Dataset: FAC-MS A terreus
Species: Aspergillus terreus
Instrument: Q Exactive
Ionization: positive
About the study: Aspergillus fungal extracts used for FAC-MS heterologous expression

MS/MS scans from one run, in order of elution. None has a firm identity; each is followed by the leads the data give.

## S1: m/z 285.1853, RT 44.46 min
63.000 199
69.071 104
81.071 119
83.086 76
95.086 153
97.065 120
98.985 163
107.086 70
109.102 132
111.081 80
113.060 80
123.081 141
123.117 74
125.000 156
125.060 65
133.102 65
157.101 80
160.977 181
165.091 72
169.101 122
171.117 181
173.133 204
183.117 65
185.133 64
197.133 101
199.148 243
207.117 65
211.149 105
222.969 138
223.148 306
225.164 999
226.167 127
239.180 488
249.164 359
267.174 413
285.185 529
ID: By mass alone: 173.133 C13H17+, 171.117 C13H15+, 169.101 C13H13+, 165.091 C10H13O2+, 157.101 C12H13+, 133.102 C10H13+, 125.060 C7H9O2+, 123.117 C9H15+, 123.081 C8H11O+, 113.060 C6H9O2+, 111.081 C7H11O+, 109.102 C8H13+, 107.086 C8H11+, 97.065 C6H9O+, 95.086 C7H11+. Formula: undetermined. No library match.

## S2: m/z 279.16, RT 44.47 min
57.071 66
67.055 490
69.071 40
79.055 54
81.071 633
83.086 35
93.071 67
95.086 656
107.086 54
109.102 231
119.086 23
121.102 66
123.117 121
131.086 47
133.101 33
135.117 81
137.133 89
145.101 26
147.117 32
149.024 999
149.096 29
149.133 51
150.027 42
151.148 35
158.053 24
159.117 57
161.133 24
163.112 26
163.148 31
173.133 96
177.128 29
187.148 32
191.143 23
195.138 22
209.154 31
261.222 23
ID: By mass alone: 173.133 C13H17+, 159.117 C12H15+, 149.133 C11H17+, 137.133 C10H17+, 135.117 C10H15+, 123.117 C9H15+, 121.102 C9H13+, 109.102 C8H13+, 107.086 C8H11+, 95.086 C7H11+. Formula: undetermined. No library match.

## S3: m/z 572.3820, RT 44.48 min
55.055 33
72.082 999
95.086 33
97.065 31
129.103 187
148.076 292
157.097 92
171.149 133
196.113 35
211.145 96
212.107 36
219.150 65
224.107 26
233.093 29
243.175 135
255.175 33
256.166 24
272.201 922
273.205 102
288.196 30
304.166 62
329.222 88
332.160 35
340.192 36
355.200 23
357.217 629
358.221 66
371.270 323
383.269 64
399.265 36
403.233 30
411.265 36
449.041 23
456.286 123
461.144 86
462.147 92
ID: By mass alone: 171.149 C9H19N2O+, 157.097 C7H13N2O2+, 148.076 C9H10NO+, 129.103 C6H13N2O+. Formula: undetermined. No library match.

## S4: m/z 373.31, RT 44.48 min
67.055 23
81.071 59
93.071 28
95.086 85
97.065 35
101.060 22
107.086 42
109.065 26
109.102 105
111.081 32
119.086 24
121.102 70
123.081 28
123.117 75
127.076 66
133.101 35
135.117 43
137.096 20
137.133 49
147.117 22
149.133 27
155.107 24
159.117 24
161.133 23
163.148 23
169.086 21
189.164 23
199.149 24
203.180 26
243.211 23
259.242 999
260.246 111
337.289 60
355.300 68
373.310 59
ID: By mass alone: 127.076 C7H11O2+, 123.117 C9H15+, 121.102 C9H13+, 109.102 C8H13+, 95.086 C7H11+. Formula: undetermined. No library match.

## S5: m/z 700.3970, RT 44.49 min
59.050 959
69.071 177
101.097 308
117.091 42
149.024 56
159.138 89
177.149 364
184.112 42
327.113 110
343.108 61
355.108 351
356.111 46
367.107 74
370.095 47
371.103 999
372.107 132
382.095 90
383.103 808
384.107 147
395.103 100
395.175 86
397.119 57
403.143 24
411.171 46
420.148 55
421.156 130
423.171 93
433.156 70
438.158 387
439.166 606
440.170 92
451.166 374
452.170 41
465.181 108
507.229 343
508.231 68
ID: By mass alone: 159.138 C9H19O2+, 101.097 C6H13O+. Formula: undetermined. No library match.

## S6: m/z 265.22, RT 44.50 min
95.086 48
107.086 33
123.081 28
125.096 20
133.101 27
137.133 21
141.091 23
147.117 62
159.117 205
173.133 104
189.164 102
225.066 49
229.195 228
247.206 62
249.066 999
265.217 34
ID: Formula: undetermined. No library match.

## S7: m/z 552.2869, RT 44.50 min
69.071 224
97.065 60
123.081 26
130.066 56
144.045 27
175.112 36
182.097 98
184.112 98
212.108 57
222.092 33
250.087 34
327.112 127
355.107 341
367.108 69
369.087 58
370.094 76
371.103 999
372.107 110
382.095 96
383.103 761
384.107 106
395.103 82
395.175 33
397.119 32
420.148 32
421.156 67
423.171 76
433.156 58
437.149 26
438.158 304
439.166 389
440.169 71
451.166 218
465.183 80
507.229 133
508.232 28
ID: By mass alone: 130.066 C9H8N+, 97.065 C6H9O+. Formula: undetermined. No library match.

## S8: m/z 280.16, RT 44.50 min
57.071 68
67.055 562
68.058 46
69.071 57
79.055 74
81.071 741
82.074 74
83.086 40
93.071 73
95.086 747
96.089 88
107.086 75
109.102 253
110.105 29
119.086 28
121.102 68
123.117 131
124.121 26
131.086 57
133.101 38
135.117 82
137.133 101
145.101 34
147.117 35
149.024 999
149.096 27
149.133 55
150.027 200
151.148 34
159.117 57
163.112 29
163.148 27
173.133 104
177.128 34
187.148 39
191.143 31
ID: By mass alone: 109.102 C8H13+, 107.086 C8H11+, 95.086 C7H11+, 93.071 C7H9+. Formula: undetermined. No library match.

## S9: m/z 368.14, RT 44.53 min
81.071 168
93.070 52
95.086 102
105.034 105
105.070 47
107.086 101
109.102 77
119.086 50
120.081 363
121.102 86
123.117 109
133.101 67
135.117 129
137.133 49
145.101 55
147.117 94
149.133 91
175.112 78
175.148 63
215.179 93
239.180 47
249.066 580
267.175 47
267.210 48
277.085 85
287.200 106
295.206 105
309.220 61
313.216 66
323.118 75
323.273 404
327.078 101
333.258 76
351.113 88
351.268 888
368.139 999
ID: By mass alone: 149.133 C11H17+, 147.117 C11H15+, 145.101 C11H13+, 137.133 C10H17+, 135.117 C10H15+, 133.101 C10H13+, 123.117 C9H15+, 121.102 C9H13+, 120.081 C8H10N+, 119.086 C9H11+, 109.102 C8H13+, 107.086 C8H11+, 105.070 C8H9+, 95.086 C7H11+, 93.070 C7H9+. Formula: undetermined. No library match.

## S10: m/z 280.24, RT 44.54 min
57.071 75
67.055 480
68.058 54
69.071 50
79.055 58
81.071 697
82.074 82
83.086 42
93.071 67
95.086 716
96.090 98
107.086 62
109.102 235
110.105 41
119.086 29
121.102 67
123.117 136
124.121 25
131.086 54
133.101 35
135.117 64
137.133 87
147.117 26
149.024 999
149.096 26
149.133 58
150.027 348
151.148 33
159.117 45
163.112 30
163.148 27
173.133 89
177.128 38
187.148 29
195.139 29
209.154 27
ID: By mass alone: 149.133 C11H17+, 137.133 C10H17+, 135.117 C10H15+, 123.117 C9H15+, 121.102 C9H13+, 109.102 C8H13+, 107.086 C8H11+, 95.086 C7H11+, 93.071 C7H9+. Formula: undetermined. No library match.

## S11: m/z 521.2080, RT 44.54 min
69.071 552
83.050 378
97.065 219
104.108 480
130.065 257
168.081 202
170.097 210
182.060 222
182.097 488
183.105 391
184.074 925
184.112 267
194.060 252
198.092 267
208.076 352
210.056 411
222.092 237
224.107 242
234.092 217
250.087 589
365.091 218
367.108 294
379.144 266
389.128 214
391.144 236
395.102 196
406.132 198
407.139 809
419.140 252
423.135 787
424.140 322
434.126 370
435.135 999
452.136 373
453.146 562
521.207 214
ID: By mass alone: 170.097 C12H12N+, 130.065 C9H8N+, 104.108 C5H14NO+, 97.065 C6H9O+. Formula: undetermined. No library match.

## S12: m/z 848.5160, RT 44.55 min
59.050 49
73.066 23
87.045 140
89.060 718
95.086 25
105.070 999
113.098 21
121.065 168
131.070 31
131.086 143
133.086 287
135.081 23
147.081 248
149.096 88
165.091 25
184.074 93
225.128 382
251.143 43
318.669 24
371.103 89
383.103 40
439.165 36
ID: By mass alone: 149.096 C10H13O+, 133.086 C6H13O3+, 131.086 C10H11+, 121.065 C8H9O+, 105.070 C8H9+, 89.060 C4H9O2+. Formula: undetermined. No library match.

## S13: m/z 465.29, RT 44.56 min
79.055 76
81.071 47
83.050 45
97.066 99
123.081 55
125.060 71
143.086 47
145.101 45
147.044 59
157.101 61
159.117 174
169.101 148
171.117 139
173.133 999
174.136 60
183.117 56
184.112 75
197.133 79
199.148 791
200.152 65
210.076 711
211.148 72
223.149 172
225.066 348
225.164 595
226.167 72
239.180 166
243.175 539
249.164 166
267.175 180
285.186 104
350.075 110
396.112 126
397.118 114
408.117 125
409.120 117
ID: By mass alone: 173.133 C13H17+, 171.117 C13H15+, 169.101 C13H13+, 159.117 C12H15+, 157.101 C12H13+, 125.060 C7H9O2+, 123.081 C8H11O+. Formula: undetermined. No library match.

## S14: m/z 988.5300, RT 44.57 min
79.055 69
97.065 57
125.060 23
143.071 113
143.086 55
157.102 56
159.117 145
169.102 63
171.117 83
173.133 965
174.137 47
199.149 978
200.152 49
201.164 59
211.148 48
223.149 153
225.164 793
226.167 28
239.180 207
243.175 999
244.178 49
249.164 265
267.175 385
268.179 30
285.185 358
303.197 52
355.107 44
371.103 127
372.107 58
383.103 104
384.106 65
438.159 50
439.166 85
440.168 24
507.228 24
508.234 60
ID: By mass alone: 173.133 C13H17+, 171.117 C13H15+, 169.102 C13H13+, 159.117 C12H15+, 157.102 C12H13+, 143.086 C11H11+, 143.071 C7H11O3+. Formula: undetermined. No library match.

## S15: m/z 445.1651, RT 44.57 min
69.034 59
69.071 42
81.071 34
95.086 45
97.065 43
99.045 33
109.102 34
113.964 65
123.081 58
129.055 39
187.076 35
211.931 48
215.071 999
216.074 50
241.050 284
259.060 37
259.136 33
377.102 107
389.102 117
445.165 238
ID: By mass alone: 123.081 C8H11O+. Formula: undetermined. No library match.

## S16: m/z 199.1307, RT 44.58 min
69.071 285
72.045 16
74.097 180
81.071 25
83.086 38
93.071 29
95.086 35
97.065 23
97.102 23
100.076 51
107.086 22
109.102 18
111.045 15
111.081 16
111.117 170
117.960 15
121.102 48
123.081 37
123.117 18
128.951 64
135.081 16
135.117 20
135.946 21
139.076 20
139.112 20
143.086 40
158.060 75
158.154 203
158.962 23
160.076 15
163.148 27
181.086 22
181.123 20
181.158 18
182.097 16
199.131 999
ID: By mass alone: 139.076 C8H11O2+, 123.081 C8H11O+. Formula: undetermined. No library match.
